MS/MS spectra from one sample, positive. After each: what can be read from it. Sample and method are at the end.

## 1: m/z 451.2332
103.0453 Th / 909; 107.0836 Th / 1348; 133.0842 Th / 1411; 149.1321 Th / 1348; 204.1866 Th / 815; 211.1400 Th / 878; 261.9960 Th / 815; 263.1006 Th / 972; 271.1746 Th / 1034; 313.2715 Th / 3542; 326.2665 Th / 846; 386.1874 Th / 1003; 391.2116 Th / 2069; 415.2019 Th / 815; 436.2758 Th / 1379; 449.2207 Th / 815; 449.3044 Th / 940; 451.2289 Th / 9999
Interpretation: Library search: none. No confident formula. Neutral losses: C2H4O2 to 391.2116. Fragments with one fitting formula: 149.1321 C11H17+. It comes off at 5.8 min.

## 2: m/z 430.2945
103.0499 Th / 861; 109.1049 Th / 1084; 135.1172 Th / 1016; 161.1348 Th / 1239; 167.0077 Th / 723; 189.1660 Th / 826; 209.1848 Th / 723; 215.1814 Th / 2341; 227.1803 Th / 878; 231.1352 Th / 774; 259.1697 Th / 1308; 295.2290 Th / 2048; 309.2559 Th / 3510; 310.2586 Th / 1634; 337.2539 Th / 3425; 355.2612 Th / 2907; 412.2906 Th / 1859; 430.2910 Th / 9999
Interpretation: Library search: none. No confident formula. Neutral losses: C2H5NO2 to 355.2612. Fragments with one fitting formula: 135.1172 C10H15+, 103.0499 C3H7N2O2+. It comes off at 5.9 min.

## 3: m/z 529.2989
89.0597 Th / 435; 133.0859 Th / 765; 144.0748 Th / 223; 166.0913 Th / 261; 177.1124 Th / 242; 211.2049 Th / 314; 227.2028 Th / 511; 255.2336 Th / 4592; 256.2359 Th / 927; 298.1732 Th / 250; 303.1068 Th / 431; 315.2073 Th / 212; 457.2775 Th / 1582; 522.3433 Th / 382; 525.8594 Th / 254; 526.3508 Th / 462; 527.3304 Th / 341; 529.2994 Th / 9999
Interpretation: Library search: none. No confident formula. Fragments with one fitting formula: 133.0859 C6H13O3+, 89.0597 C4H9O2+. It comes off at 6.8 min.

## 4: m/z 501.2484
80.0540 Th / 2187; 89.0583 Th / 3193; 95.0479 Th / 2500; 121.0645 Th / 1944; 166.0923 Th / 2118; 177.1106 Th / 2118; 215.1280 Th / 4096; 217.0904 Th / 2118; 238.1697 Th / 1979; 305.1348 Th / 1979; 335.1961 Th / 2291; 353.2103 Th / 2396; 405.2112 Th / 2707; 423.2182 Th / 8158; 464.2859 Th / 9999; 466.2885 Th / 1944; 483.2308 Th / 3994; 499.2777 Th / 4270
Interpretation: Ion formula probably C28H37O8+. Much of the strong signal is not assigned to this ion. It comes off at 4.3 min.

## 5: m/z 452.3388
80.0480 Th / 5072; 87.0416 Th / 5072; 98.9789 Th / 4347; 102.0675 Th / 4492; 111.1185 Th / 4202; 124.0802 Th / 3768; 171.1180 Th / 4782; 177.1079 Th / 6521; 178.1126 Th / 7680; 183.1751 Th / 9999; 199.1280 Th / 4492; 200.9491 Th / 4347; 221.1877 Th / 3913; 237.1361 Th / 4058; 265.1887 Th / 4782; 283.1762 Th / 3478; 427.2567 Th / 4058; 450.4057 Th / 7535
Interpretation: Ion formula probably C26H46NO5+. This scan alone may not settle the call. It comes off at 7.7 min.

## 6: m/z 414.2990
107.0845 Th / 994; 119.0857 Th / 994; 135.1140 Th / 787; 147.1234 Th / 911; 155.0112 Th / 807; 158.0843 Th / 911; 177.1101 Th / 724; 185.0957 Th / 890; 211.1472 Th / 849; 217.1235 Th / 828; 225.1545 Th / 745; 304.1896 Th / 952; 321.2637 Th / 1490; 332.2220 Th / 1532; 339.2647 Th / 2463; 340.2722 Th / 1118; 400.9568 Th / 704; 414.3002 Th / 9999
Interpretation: Ion formula probably C26H40NO3+. This scan alone may not settle the call. It comes off at 4.9 min.

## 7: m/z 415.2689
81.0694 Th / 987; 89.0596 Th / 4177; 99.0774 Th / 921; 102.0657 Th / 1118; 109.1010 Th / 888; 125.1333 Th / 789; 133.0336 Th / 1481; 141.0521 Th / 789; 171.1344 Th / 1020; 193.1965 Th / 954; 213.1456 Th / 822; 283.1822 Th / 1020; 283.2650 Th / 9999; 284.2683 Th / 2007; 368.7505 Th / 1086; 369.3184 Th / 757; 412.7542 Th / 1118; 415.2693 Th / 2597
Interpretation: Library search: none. No confident formula. Fragments with one fitting formula: 109.1010 C8H13+, 102.0657 C3H8N3O+, 89.0596 C4H9O2+, 81.0694 C6H9+. It comes off at 7.4 min.

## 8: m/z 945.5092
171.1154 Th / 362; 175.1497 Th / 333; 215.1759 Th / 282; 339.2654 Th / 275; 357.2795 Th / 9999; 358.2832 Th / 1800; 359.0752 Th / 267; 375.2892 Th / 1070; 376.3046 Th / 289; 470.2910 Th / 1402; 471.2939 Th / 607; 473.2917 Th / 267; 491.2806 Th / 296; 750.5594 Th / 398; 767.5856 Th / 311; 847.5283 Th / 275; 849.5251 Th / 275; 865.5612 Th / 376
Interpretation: Ion formula probably C48H81O14S2+. It comes off at 4.6 min.
Peak formulas, by exact mass: m/z 357.2795 C24H37O2+; m/z 375.2892 C24H39O3+

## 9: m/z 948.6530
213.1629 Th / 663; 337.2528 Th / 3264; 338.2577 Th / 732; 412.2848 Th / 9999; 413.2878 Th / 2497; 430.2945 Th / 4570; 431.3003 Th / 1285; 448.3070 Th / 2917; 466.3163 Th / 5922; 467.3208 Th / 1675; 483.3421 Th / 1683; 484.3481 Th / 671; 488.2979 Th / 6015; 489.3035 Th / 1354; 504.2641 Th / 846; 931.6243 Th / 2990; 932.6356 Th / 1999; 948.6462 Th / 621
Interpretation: [2M+NH4]+ of C26H43NO6; a weak lead is glycocholic acid, CC(CCC(=O)NCC(=O)O)C1CCC2C3C(O)CC4CC(O)CCC4(C)C3CC(O)C12C or something close to it. Another ion of the same compound would help confirm this. It comes off at 4.4 min.
Peak formulas, by exact mass: m/z 213.1629 C16H21+; m/z 337.2528 C24H33O+; m/z 412.2848 C26H38NO3+; m/z 430.2945 C26H40NO4+; m/z 448.3070 C29H40N2O2+•; m/z 466.3163 C26H44NO6+; m/z 483.3421 C26H47N2O6+; m/z 488.2979 C25H44O9+•; m/z 504.2641 C33H34N3O2+; m/z 931.6243 C52H87N2O12+ (loss of NH3); m/z 948.6462 precursor

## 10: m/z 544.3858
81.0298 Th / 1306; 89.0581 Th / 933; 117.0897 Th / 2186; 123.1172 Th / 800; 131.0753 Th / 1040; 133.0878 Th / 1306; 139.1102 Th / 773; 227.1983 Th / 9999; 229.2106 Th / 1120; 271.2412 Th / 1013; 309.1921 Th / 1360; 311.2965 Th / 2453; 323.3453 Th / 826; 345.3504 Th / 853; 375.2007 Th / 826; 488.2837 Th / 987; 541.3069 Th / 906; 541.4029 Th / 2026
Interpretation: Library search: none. No confident formula. Fragments with one fitting formula: 123.1172 C9H15+. It comes off at 8.6 min.

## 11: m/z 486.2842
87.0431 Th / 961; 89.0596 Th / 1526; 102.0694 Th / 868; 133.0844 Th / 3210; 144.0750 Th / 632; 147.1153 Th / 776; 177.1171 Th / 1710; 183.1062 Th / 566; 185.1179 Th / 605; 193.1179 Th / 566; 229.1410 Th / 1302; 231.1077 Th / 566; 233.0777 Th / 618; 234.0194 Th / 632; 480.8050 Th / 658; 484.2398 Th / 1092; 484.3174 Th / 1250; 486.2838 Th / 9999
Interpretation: Ion formula probably C26H41NNaO6+. Another ion of the same compound would help confirm this. It comes off at 4.1 min.

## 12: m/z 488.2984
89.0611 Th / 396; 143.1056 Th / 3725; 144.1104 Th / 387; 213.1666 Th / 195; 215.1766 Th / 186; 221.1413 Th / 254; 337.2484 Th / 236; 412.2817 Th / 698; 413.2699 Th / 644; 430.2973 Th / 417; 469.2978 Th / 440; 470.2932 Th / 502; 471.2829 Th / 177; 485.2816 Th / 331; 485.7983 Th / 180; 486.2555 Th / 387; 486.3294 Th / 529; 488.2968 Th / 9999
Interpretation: C26H43NNaO6+; most likely C26H43NO6 as [M+Na]+. No structure assigned. Class: Steroids and steroid derivatives. It comes off at 4.3 min.
Structure candidates for C26H43NO6 [M+Na]+, most likely first: glycocholic acid, CC(CCC(=O)NCC(=O)O)C1CCC2C3C(O)CC4CC(O)CCC4(C)C3CC(O)C12C 10%; CC(CCC(=O)NCC(=O)O)C1CCC2C3CC(O)C4CC(O)CCC4(C)C3CC(O)C12C 8%; glycohyocholic acid, CC(CCC(=O)NCC(=O)O)C1CCC2C3C(O)C(O)C4CC(O)CCC4(C)C3CCC12C 4%; CC(CCC(=O)O)C1CCC2C3C(O)CC4CC(OC(=O)CN)CCC4(C)C3CC(O)C12C 4%; CC(CCC(=O)NCC(=O)O)C1CCC2C3(O)CCC4CC(O)CCC4(C)C3CC(O)C12C 4%; other 70%
Peak formulas, by exact mass: m/z 143.1056 C8H15O2+; m/z 412.2817 C24H39NNaO3+ (loss of C2H4O3); m/z 488.2968 precursor

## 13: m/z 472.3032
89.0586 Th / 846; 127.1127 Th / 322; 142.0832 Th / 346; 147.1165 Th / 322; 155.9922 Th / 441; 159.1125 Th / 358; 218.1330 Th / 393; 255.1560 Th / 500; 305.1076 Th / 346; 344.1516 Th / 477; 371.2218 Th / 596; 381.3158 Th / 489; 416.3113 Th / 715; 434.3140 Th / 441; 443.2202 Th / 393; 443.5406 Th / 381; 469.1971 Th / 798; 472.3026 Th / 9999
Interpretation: Ion formula probably C26H43NNaO5+. This scan alone may not settle the call. It comes off at 4.8 min.

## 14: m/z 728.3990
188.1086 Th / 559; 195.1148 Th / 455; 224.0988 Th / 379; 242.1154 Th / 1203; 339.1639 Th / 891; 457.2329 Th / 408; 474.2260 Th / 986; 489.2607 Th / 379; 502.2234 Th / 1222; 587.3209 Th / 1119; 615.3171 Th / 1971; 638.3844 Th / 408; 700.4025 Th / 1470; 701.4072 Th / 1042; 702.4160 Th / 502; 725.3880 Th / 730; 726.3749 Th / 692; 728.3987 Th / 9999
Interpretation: Ion formula probably C36H54N7O9+. It comes off at 3.9 min.
Structure candidates for C36H53N7O9 [M+H]+, most likely first: CC(C)CC1NC(=O)C(Cc2ccc(O)cc2)NC(=O)CNC(=O)C(CO)NC(=O)C2CCCN2C(=O)C2CCCN2C(=O)C(CC(C)C)NC1=O 15%; Citrusin III, CC(C)CC1NC(=O)C2CCCN2C(=O)C(CO)NC(=O)CNC(=O)C(Cc2ccc(O)cc2)NC(=O)C2CCCN2C(=O)C(CC(C)C)NC1=O 4%; other 81%
Peak formulas, by exact mass: m/z 224.0988 C5H14N5O5+; m/z 242.1154 C11H12N7+; m/z 339.1639 C14H27O9+; m/z 457.2329 C25H33N2O6+; m/z 474.2260 C29H32NO5+; m/z 502.2234 C19H32N7O9+; m/z 615.3171 C35H43N4O6+; m/z 700.4025 C35H54N7O8+ (loss of CO); m/z 728.3987 precursor

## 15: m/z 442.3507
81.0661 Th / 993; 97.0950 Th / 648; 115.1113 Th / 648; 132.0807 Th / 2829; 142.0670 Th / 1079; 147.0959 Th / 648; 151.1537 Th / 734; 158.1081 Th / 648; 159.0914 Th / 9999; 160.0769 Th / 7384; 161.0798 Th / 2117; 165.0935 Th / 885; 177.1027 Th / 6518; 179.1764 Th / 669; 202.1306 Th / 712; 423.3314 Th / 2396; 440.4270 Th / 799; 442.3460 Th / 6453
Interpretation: C28H45N2O2+; most likely C28H44N2O2 as [M+H]+. No structure assigned. What was isolated is the M+1 isotope of that ion. It comes off at 7.7 min.

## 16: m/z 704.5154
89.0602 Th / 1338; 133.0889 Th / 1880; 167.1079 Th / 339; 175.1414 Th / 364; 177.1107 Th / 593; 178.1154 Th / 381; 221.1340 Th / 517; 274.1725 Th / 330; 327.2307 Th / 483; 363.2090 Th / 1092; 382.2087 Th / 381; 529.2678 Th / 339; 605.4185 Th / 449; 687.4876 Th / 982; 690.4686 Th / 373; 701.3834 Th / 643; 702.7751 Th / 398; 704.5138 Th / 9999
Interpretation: Ion formula probably C34H74NO13+. It comes off at 5.9 min.

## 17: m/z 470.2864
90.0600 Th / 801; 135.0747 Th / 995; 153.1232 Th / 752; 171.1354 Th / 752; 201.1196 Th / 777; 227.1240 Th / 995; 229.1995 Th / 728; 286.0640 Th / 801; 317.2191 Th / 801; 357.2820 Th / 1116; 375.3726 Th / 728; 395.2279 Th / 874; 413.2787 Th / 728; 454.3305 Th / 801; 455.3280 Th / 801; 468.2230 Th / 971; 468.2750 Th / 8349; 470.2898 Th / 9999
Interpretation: Ion formula C26H41NNaO5+; adduct and structure open. Another ion of the same compound would help confirm this. It comes off at 4.6 min.

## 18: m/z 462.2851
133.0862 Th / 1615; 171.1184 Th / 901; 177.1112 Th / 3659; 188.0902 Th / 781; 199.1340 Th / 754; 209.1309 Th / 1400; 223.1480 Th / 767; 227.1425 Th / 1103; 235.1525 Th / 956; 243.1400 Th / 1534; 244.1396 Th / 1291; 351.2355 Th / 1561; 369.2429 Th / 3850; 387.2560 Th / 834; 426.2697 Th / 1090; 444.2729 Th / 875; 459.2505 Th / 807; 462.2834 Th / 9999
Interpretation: Ion formula C26H40NO6+; adduct and structure open. It comes off at 4.0 min.

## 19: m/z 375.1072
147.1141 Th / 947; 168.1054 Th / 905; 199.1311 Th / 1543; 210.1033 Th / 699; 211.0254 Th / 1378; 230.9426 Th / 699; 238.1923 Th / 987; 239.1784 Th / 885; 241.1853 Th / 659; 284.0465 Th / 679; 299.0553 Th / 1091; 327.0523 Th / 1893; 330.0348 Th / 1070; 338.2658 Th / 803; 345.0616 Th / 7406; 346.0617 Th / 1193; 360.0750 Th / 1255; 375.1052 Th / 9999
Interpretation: C19H19O8+; most likely C19H18O8 as [M+H]+. No structure assigned. It comes off at 4.0 min.

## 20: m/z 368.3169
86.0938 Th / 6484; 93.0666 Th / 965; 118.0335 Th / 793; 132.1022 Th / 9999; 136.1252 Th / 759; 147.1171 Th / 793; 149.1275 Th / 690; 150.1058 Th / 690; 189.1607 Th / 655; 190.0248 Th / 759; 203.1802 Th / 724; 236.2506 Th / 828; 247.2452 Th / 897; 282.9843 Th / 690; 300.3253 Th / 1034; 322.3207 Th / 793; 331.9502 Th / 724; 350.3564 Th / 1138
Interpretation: C22H42NO3+; most likely C22H41NO3 as [M+H]+. No structure assigned. Class: Carboxylic acids and derivatives. It comes off at 7.1 min.
Peak formulas, by exact mass: m/z 132.1022 C6H14NO2+; m/z 147.1171 C11H15+

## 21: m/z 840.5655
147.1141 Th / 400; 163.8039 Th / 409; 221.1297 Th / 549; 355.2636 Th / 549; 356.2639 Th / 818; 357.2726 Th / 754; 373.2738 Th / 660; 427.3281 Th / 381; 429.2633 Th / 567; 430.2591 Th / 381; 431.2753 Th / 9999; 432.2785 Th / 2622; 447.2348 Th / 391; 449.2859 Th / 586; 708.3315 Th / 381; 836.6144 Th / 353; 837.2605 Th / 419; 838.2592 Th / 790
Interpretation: Ion formula probably C48H80NaO10+. What was isolated is the M+1 isotope of that ion. It comes off at 4.8 min.

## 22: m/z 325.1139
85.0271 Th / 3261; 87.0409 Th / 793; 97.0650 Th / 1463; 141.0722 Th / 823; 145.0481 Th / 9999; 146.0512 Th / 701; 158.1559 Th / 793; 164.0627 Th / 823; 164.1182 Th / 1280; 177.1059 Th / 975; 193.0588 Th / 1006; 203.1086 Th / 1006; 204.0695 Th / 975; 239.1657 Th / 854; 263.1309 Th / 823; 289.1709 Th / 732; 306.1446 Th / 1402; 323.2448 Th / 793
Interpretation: Ion formula probably C12H21O10+. Possibly formed in the source. It comes off at 4.3 min.

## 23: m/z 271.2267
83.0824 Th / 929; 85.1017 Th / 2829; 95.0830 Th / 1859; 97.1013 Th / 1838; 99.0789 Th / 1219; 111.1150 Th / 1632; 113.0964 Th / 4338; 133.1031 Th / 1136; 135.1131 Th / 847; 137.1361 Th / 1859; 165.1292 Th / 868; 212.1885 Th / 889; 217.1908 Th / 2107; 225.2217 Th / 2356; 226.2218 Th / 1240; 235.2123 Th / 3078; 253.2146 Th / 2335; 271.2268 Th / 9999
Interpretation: Ion formula C16H31O3+; adduct and structure open. This scan alone may not settle the call. It comes off at 6.0 min.

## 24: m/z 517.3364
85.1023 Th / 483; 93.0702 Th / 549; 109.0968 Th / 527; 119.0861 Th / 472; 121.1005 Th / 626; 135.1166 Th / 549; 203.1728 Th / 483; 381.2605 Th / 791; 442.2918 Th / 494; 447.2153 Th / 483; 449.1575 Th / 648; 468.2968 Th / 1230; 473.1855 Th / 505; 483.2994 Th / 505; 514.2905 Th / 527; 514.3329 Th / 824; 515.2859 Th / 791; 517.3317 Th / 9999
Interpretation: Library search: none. No confident formula. Fragments with one fitting formula: 135.1166 C10H15+, 121.1005 C9H13+, 93.0702 C7H9+. It comes off at 6.0 min.

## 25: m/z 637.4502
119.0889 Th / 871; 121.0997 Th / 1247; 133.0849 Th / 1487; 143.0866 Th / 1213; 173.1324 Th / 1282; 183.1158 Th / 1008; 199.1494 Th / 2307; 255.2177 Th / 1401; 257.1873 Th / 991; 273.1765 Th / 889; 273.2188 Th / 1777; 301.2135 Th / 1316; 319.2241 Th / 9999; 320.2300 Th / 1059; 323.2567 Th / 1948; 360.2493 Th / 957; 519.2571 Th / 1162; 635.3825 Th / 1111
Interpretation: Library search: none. No confident formula. Fragments with one fitting formula: 173.1324 C13H17+. It comes off at 5.4 min.

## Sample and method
Organism or sample type: Homo sapiens
Instrument: maXis impact HD
Run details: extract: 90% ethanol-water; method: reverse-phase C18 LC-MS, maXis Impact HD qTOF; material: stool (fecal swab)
Dataset: American Gut Phase 1 - Metabolomics
Tags: human, stool, fecal, metabolome
Accession: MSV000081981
